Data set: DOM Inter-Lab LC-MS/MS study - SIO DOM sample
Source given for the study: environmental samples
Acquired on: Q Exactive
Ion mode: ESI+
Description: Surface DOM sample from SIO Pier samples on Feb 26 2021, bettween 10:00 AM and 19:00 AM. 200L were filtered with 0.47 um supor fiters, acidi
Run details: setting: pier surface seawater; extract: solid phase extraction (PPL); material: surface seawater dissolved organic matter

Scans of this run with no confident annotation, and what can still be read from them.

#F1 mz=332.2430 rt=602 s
strong (>30%): 195.1743 [C13H23O+] 284.2947 95.0855 [C7H11+] 123.1168 [C9H15+] 81.0700 [C6H9+] 109.1012 [C8H13+] 205.1586 [C14H21O+] 237.1846 [C15H25O2+] 121.1011 149.0596 [C9H9O2+]
medium (5-30%): 83.0856 [C6H11+] 255.1955 [C15H27O3+] 187.1479 [C14H19+] 177.1637 [C13H21+] 315.1932 107.0854 [C8H11+] 115.0754 [C6H11O2+] 88.0757 [C4H10NO+] 122.0811 [C4H12NO3+] 85.0649 [C5H9O+] 83.0492 [C5H7O+] 135.1167 [C10H15+]
Best ion formula, uncertain: C17H34NO5+.

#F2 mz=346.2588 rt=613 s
strong (>30%): 95.0855 [C7H11+] 297.2072 109.1013 [C8H13+] 279.2318 81.0700 [C6H9+] 251.2007 [C16H27O2+] 121.1013 123.1168 [C9H15+]
medium (5-30%): 279.1956 [C17H27O3+] 107.0856 [C8H11+] 201.1277 209.1904 [C14H25O+] 311.2572 135.1165 [C10H15+] 137.1327 [C10H17+] 133.1013 [C10H13+] 293.2448 83.0857 [C6H11+] 97.1011 [C7H13+] 141.0908 [C8H13O2+] 191.1788 111.0804 [C7H11O+]
Ion C18H36NO5+, likely [M+NH4]+ of C18H32O5; structure open.

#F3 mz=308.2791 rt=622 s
strong (>30%): 151.0965 [C6H15O4+] 89.0597 291.2530 [C16H35O4+]
medium (5-30%): 133.0858 91.0542 [C7H7+] 85.1013 [C6H13+] 155.1062 [C9H15O2+] 107.0704 [C4H11O3+]
weak (<5%): 273.1840 95.0856 [C7H11+] 291.1953 81.0700 109.1011 290.2191 83.0856 107.0856 119.0855 123.1168 105.0698 113.0959 135.0803 229.2177
Tentatively 2-[2-(2-decoxyethoxy)ethoxy]ethanol, CCCCCCCCCCOCCOCCOCCO or a related isomer (C16H34O4, [M+NH4]+). Class: Organooxygen compounds.
Possible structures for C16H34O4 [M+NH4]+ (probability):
  2-[2-(2-decoxyethoxy)ethoxy]ethanol, CCCCCCCCCCOCCOCCOCCO: 0.54
  2-[2-[2-(8-methylnonoxy)ethoxy]ethoxy]ethanol, CC(C)CCCCCCCOCCOCCOCCO: 0.11
  something else: 0.35

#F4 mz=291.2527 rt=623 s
strong (>30%): 89.0597 109.1011 [C8H13+] 95.0855 [C7H11+] 91.0543 [C7H7+] 273.1872 155.1066 [C9H15O2+] 121.1010 273.2190 124.0215 151.0965 [C6H15O4+] 81.0700 [C6H9+] 191.1423 135.0801
medium (5-30%): 161.1323 93.0697 [C7H9+] 133.1010 [C10H13+] 123.1164 [C9H15+] 107.0854 [C8H11+] 123.0801 175.1478 [C13H19+] 119.0857 [C9H11+] 245.2273
Best ion formula, uncertain: C16H35O4+.

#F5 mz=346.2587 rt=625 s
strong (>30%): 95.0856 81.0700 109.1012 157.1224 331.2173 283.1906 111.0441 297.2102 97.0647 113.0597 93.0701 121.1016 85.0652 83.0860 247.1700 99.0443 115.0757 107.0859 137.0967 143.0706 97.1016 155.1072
Formula candidates: C18H36NO5+ 0.75. Assuming C18H36NO5+: peaks explained: 283.1906 C16H27O4+, 247.1700 C16H23O2+, 157.1224 C9H17O2+, 155.1072 C9H15O2+, 143.0706 C7H11O3+, 137.0967 C9H13O+, 115.0757 C6H11O2+, 113.0597 C6H9O2+, 111.0441 C6H7O2+, 109.1012 C8H13+, 107.0859 C8H11+, 99.0443 C5H7O2+, 97.1016 C7H13+, 97.0647 C6H9O+, 95.0856 C7H11+, 93.0701 C7H9+, 85.0652 C5H9O+, 83.0860 C6H11+, 81.0700 C6H9+. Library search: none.

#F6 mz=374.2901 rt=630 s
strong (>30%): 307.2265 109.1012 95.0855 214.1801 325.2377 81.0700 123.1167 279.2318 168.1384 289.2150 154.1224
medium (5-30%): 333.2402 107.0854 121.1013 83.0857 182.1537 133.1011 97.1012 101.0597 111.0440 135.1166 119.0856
Formula candidates: C20H40NO5+ 0.83. Assuming C20H40NO5+: main product ions: 325.2377 C19H33O4+, 307.2265 C19H31O3+, 279.2318 C18H31O2+, 214.1801 C12H24NO2+, 182.1537 C11H20NO+, 168.1384 C10H18NO+, 154.1224 C9H16NO+, 135.1166 C10H15+, 133.1011 C10H13+, 123.1167 C9H15+, 119.0856 C9H11+, 111.0440 C6H7O2+, 109.1012 C8H13+, 107.0854 C8H11+, 101.0597 C5H9O2+, 97.1012 C7H13+, 95.0855 C7H11+, 83.0857 C6H11+, 81.0700 C6H9+. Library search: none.

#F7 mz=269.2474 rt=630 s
strong (>30%): 109.1012 [C8H13+] 123.1168 [C9H15+] 137.1325 [C10H17+] 95.0855 [C7H11+]
medium (5-30%): 191.1793 [C14H23+] 149.1325 83.0856 [C6H11+] 127.1117 [C8H15O+] 184.0994 121.1012 163.1481 135.1168 [C10H15+] 269.2471 [C17H33O2+ precursor] 111.1168 [C8H15+] 233.2263 [C17H29+] 81.0700 [C6H9+] 107.0855 [C8H11+] 97.1012 [C7H13+] 177.1637 151.1481 [C11H19+] 185.1074 85.0648 [C5H9O+]
Ion C17H33O2+, likely [M+H]+ of C17H32O2; structure open.

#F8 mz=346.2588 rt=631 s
strong (>30%): 283.1906 [C16H27O4+] 211.1483 95.0855 [C7H11+] 81.0701 [C6H9+] 109.1012 [C8H13+] 185.1325 [C14H17+] 157.1224 [C9H17O2+] 123.1164 [C9H15+] 121.1011 107.0855 [C8H11+] 93.0699 [C7H9+] 155.1068 [C9H15O2+] 97.0648 [C6H9O+] 83.0855 [C6H11+] 135.1167 [C10H15+] 297.2054 [C17H29O4+] 265.1795 [C16H25O3+] 99.0442 [C5H7O2+] 237.1843 [C15H25O2+] 125.0962 [C8H13O+] 97.1011 [C7H13+] 111.1165 [C8H15+]
Best ion formula, uncertain: C18H36NO5+.

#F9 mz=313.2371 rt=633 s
strong (>30%): 263.2005 [C17H27O2+]
medium (5-30%): 281.2113 [C17H29O3+] 95.0855 [C7H11+] 217.1953 [C16H25+] 235.2058 [C16H27O+] 81.0700 [C6H9+] 245.1900 [C17H25O+] 109.1012 [C8H13+] 239.1430 121.1012 107.0855 [C8H11+] 123.1169 [C9H15+] 147.1165 [C11H15+] 91.0543 [C7H7+] 83.0856 [C6H11+] 299.2214 [C17H31O4+] 227.1802 [C17H23+] 93.0700 [C7H9+] 133.1010 [C10H13+]
weak (<5%): 97.1011 [C7H13+] 295.2314 161.1328 [C12H17+]
Tentatively the lipid FA 17:2;O2 methyl ester (C18H32O4, [M+H]+).

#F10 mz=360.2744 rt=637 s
strong (>30%): 111.0441 [C6H7O2+] 129.0546 [C6H9O3+]
medium (5-30%): 95.0855 [C7H11+] 109.1012 [C8H13+] 163.0753 [C10H11O2+] 171.1378 [C10H19O2+] 171.0655 [C8H11O4+] 81.0701 [C6H9+] 123.1167 [C9H15+] 113.0598 [C6H9O2+] 261.1848 [C17H25O2+] 121.1013 297.2071 279.1956 [C17H27O3+] 85.0648 [C5H9O+] 163.1485 [C12H19+] 319.2239 311.2238 141.0907 [C8H13O2+] 83.0857 [C6H11+] 105.0334 [C7H5O+] 149.1324 [C11H17+]
Best ion formula, uncertain: C19H38NO5+.

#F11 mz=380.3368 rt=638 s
strong (>30%): 195.1226 [C8H19O5+] 89.0597 133.0859
medium (5-30%): 177.1121 151.0965 [C6H15O4+]
weak (<5%): 107.0702 [C4H11O3+] 363.3104 85.1013
Tentatively 3,6,9,12-Tetraoxatetracosan-1-ol, CCCCCCCCCCCCOCCOCCOCCOCCO or a related isomer (C20H42O5, [M+NH4]+). Class: Organooxygen compounds.
Possible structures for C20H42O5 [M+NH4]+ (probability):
  3,6,9,12-Tetraoxatetracosan-1-ol, CCCCCCCCCCCCOCCOCCOCCOCCO: 0.69
  2-[2-[2-(2-dodecan-2-yloxyethoxy)ethoxy]ethoxy]ethanol, CCCCCCCCCCC(C)OCCOCCOCCOCCO: 0.09
  2-[2-[2-(2-dodecan-3-yloxyethoxy)ethoxy]ethoxy]ethanol, CCCCCCCCCC(CC)OCCOCCOCCOCCO: 0.06
  something else: 0.16

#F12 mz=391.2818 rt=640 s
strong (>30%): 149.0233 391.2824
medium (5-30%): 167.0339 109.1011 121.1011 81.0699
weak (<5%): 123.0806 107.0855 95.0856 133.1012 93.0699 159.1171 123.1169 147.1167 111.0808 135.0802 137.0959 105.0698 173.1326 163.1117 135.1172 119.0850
Best ion formula, uncertain: C22H40NaO4+.

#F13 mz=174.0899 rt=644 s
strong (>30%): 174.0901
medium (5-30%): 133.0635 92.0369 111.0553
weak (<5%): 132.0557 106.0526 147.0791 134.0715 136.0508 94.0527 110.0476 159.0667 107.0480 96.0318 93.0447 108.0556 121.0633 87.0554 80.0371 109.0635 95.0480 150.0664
Precursor loses HCN to 147.0791. By mass alone: 159.0667 C8H7N4+, 134.0715 C7H8N3+, 132.0557 C7H6N3+. No confident formula. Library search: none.

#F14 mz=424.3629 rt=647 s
strong (>30%): 89.0598 239.1489 [C10H23O6+] 133.0859
medium (5-30%): 177.1121 151.0965 [C6H15O4+] 195.1227 [C8H19O5+]
[M+NH4]+ of C22H46O6; probably Laureth-5, CCCCCCCCCCCCOCCOCCOCCOCCOCCO or a near isomer. Class: Organooxygen compounds.
Possible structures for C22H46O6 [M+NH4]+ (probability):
  Laureth-5, CCCCCCCCCCCCOCCOCCOCCOCCOCCO: 0.49
  CCCCCCCCCCC(C)OCCOCCOCCOCCOCCO: 0.17
  CCCCCCCCCC(CC)OCCOCCOCCOCCOCCO: 0.09
  CCCCCCCC(CCCC)OCCOCCOCCOCCOCCO: 0.04
  something else: 0.21

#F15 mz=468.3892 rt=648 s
strong (>30%): 89.0598 283.1751 [C12H27O7+] 133.0859
medium (5-30%): 177.1122
weak (<5%): 239.1486 [C10H23O6+] 195.1226 [C8H19O5+]
Ion C24H54NO7+, likely [M+NH4]+ of C24H50O7; structure open. Class: Organooxygen compounds.
Possible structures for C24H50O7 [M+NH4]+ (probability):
  Hexaethylene glycol monododecyl ether, CCCCCCCCCCCCOCCOCCOCCOCCOCCOCCO: 0.38
  CCCCCCCCCCC(C)OCCOCCOCCOCCOCCOCCO (in silico): 0.05
  something else: 0.57

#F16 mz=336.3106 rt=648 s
strong (>30%): 151.0965 [C6H15O4+] 89.0598
medium (5-30%): 133.0859
weak (<5%): 107.0703 117.0546
[M+NH4]+ of C18H38O4; probably Triethylene Glycol Monododecyl Ether, CCCCCCCCCCCCOCCOCCOCCO or a near isomer. Class: Organooxygen compounds.
Possible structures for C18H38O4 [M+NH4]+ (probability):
  Triethylene Glycol Monododecyl Ether, CCCCCCCCCCCCOCCOCCOCCO: 0.71
  2-[2-[2-(10-methylundecoxy)ethoxy]ethoxy]ethanol, CC(C)CCCCCCCCCOCCOCCOCCO: 0.06
  2-[2-[2-(3-methylundecoxy)ethoxy]ethoxy]ethanol, CCCCCCCCC(C)CCOCCOCCOCCO: 0.05
  2-[2-[2-(9-methylundecoxy)ethoxy]ethoxy]ethanol, CCC(C)CCCCCCCCOCCOCCOCCO: 0.04
  2-[2-[2-(5-methylundecoxy)ethoxy]ethoxy]ethanol, CCCCCCC(C)CCCCOCCOCCOCCO: 0.03
  something else: 0.11

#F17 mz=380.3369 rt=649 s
strong (>30%): 195.1227 [C8H19O5+] 89.0598 133.0859
medium (5-30%): 177.1121 151.0966 [C6H15O4+] 107.0703 [C4H11O3+]
weak (<5%): 261.1851
Tentatively 3,6,9,12-Tetraoxatetracosan-1-ol, CCCCCCCCCCCCOCCOCCOCCOCCO or a related isomer (C20H42O5, [M+NH4]+). Class: Organooxygen compounds.
Possible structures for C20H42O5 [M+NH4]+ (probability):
  3,6,9,12-Tetraoxatetracosan-1-ol, CCCCCCCCCCCCOCCOCCOCCOCCO: 0.69
  2-[2-[2-(2-dodecan-2-yloxyethoxy)ethoxy]ethoxy]ethanol, CCCCCCCCCCC(C)OCCOCCOCCOCCO: 0.09
  2-[2-[2-(2-dodecan-3-yloxyethoxy)ethoxy]ethoxy]ethanol, CCCCCCCCCC(CC)OCCOCCOCCOCCO: 0.06
  something else: 0.16

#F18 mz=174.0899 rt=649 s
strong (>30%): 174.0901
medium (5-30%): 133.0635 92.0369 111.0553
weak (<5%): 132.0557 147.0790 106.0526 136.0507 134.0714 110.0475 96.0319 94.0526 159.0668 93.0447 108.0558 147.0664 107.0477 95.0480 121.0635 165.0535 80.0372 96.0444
Precursor loses HCN to 147.0790. By mass alone: 159.0668 C8H7N4+, 134.0714 C7H8N3+, 132.0557 C7H6N3+. No confident formula. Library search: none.

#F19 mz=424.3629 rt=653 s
strong (>30%): 89.0598 133.0859 407.3368 [C22H47O6+] 239.1490 [C10H23O6+]
medium (5-30%): 85.1013 [C6H13+] 177.1122 257.2471
weak (<5%): 151.0962 [C6H15O4+] 195.1229 111.1167 97.1011 301.2736 99.1168 95.0855 109.1008 107.0703 213.2205 117.0909
[M+NH4]+ of C22H46O6; probably Laureth-5, CCCCCCCCCCCCOCCOCCOCCOCCOCCO or a near isomer. Class: Organooxygen compounds.
Possible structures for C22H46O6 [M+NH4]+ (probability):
  Laureth-5, CCCCCCCCCCCCOCCOCCOCCOCCOCCO: 0.82
  something else: 0.18

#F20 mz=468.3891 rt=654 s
strong (>30%): 89.0598 133.0860 283.1752 [C12H27O7+]
medium (5-30%): 143.0703 [C7H11O3+] 177.1121 451.3653 85.1013 [C6H13+] 95.0857 [C7H11+] 109.1011 [C8H13+] 433.2928 121.1011 83.0491 [C5H7O+] 135.1169 [C10H15+] 97.1013 [C7H13+] 97.0648 [C6H9O+] 119.0853 [C9H11+] 123.1166 [C9H15+] 257.2473 [C16H33O2+] 125.0597 [C7H9O2+] 93.0700 [C7H9+]
weak (<5%): 81.0700 [C6H9+] 175.1486 [C13H19+]
Ion C24H54NO7+, likely [M+NH4]+ of C24H50O7; structure open. Class: Organooxygen compounds.
Possible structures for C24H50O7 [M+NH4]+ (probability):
  Hexaethylene glycol monododecyl ether, CCCCCCCCCCCCOCCOCCOCCOCCOCCOCCO: 0.38
  CCCCCCCCCCC(C)OCCOCCOCCOCCOCCOCCO (in silico): 0.05
  something else: 0.57

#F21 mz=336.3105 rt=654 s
strong (>30%): 89.0597 151.0965 [C6H15O4+] 319.2841 [C18H39O4+] 133.0859
medium (5-30%): 85.1013 [C6H13+] 107.0703 [C4H11O3+]
weak (<5%): 168.9813 97.1011 257.2473 166.9859 169.9851 167.9889
[M+NH4]+ of C18H38O4; probably Triethylene Glycol Monododecyl Ether, CCCCCCCCCCCCOCCOCCOCCO or a near isomer. Class: Organooxygen compounds.
Possible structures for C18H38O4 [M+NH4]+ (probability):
  Triethylene Glycol Monododecyl Ether, CCCCCCCCCCCCOCCOCCOCCO: 0.72
  2-[2-[2-(10-methylundecoxy)ethoxy]ethoxy]ethanol, CC(C)CCCCCCCCCOCCOCCOCCO: 0.06
  2-[2-[2-(3-methylundecoxy)ethoxy]ethoxy]ethanol, CCCCCCCCC(C)CCOCCOCCOCCO: 0.05
  2-[2-[2-(9-methylundecoxy)ethoxy]ethoxy]ethanol, CCC(C)CCCCCCCCOCCOCCOCCO: 0.04
  2-[2-[2-(5-methylundecoxy)ethoxy]ethoxy]ethanol, CCCCCCC(C)CCCCOCCOCCOCCO: 0.03
  something else: 0.10

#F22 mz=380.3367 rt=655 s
strong (>30%): 195.1227 [C8H19O5+] 89.0597 251.0470 133.0859
medium (5-30%): 380.3320 363.3088 151.0963 [C6H15O4+] 177.1124 85.1013 [C6H13+] 81.0701 [C6H9+] 362.2752 345.2785 135.1165 [C10H15+] 109.1013 [C8H13+]
weak (<5%): 175.1477 [C13H19+] 107.0702 [C4H11O3+] 140.1445 93.0700 [C7H9+] 340.2186 218.8653
[M+NH4]+ of C20H42O5; probably 3,6,9,12-Tetraoxatetracosan-1-ol, CCCCCCCCCCCCOCCOCCOCCOCCO or a near isomer. Class: Organooxygen compounds.
Possible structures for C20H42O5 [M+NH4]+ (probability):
  3,6,9,12-Tetraoxatetracosan-1-ol, CCCCCCCCCCCCOCCOCCOCCOCCO: 0.71
  2-[2-[2-[2-(5-methylundecoxy)ethoxy]ethoxy]ethoxy]ethanol, CCCCCCC(C)CCCCOCCOCCOCCOCCO: 0.03
  something else: 0.26
